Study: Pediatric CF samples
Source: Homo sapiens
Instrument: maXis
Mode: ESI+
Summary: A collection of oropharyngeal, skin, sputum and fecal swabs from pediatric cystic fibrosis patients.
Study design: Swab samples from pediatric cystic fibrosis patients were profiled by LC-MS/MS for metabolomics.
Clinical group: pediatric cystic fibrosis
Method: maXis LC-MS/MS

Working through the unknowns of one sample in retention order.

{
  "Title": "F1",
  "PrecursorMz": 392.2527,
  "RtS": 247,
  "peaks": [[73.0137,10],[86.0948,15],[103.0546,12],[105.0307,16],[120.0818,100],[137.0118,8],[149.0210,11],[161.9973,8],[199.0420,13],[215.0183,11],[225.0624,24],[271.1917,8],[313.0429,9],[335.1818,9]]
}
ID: Ion formula probably C21H34N3O4+.

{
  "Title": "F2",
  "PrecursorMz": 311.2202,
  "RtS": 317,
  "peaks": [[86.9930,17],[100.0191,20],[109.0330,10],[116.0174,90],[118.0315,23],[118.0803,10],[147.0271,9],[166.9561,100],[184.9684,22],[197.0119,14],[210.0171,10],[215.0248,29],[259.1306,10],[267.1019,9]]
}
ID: Ion formula probably C18H31O4+. Another ion of the same compound would help confirm this. Some main peaks are unassigned, so the spectrum may be mixed.

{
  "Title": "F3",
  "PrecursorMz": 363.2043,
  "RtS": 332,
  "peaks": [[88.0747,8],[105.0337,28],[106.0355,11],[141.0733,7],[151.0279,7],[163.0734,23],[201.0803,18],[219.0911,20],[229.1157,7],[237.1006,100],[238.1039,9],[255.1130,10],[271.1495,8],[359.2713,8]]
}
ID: By mass alone: 88.0747 C4H10NO+. No confident formula. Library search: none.
